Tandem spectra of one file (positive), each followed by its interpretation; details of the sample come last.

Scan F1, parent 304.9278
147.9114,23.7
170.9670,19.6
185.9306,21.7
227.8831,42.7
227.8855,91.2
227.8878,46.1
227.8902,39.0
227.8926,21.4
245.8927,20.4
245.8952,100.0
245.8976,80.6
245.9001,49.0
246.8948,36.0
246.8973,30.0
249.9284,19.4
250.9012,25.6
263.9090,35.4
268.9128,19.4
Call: Likely inorganic or metal-containing ion.

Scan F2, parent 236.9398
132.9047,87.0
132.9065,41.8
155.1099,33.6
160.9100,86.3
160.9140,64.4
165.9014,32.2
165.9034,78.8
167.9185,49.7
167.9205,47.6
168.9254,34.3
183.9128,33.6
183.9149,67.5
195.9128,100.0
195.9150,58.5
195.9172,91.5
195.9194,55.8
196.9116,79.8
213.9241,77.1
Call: Likely inorganic or metal-containing ion.

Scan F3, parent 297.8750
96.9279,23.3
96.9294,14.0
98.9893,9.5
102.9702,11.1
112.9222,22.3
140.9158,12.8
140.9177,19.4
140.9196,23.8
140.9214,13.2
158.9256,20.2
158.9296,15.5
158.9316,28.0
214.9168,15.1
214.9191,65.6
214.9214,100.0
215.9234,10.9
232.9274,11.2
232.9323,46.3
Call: Likely inorganic or metal-containing ion.

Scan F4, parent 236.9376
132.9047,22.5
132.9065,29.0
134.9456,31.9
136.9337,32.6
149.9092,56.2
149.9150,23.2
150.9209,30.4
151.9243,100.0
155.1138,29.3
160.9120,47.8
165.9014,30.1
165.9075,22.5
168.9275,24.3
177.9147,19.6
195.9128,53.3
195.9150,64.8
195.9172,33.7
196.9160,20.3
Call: Likely inorganic or metal-containing ion.

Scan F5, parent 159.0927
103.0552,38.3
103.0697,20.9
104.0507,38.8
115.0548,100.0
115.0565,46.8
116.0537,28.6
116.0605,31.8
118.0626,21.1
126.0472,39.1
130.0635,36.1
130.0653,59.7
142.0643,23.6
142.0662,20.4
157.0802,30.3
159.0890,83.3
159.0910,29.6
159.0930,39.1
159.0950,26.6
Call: Ion formula probably C10H11N2+.

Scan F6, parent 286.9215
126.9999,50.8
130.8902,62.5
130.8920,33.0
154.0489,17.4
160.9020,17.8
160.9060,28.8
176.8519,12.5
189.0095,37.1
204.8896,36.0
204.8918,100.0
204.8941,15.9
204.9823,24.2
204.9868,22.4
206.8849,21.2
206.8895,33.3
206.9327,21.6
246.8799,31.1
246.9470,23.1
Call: Likely inorganic or metal-containing ion.

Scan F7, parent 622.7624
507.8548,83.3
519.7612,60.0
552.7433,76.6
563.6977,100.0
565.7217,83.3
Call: Likely inorganic or metal-containing ion.

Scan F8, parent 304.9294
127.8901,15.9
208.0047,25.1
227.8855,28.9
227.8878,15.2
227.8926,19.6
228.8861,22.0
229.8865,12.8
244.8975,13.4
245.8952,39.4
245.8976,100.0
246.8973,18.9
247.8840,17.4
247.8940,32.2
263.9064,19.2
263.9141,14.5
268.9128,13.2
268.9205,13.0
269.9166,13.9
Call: Likely inorganic or metal-containing ion.

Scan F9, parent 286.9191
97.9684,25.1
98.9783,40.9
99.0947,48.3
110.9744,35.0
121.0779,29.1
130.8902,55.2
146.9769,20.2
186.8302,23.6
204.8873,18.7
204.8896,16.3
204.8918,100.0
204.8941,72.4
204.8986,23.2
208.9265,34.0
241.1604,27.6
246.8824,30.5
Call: Likely inorganic or metal-containing ion.

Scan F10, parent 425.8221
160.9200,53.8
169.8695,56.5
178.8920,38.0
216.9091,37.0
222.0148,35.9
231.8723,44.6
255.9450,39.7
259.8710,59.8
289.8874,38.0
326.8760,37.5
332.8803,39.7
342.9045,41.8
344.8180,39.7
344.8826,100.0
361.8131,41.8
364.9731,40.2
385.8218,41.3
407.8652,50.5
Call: Likely inorganic or metal-containing ion.

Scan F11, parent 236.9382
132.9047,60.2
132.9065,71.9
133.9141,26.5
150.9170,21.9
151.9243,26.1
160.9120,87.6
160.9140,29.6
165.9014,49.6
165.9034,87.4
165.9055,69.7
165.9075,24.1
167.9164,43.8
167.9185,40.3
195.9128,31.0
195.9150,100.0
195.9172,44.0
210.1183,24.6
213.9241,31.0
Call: Likely inorganic or metal-containing ion.

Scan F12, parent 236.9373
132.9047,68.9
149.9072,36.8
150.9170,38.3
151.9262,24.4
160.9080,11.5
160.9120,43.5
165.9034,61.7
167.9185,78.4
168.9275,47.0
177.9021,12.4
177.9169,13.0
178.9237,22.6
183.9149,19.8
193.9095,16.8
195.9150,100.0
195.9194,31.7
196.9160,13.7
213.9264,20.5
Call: Likely inorganic or metal-containing ion.

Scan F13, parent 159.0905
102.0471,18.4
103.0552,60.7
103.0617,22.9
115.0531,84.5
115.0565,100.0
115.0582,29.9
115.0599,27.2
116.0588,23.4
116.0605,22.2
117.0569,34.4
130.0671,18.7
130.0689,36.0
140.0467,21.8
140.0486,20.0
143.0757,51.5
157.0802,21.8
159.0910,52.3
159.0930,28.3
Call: Ion formula probably C10H11N2+.

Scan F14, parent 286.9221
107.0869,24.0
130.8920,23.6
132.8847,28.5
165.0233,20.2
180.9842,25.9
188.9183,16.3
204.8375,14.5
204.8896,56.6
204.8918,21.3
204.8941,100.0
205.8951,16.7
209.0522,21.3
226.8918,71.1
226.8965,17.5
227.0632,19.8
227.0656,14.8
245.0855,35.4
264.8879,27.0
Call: Likely inorganic or metal-containing ion.

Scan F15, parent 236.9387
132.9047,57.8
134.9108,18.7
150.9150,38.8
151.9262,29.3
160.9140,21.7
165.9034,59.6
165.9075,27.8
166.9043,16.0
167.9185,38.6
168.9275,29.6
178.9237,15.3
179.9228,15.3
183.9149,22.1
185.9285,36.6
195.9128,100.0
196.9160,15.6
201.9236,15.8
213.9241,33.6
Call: Likely inorganic or metal-containing ion.

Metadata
Instrument: timsTOF fleX
Study design: Raw timsTOF fleX data were converted to open formats (mzML, imzML) with the TIMSCONVERT workflow to preserve ion mobility data. Samples include extracts from Penicillium atramentosum and Vibrio cholerae, alongside a methanol solvent control.
Run type: blank
Method: timsTOF fleX
Data set: TIMSCONVERT Raw Data LC-TIMS-MS/MS MALDI-TIMS-qTOF-DD MAALDI-TIMS-qTOF-IMS
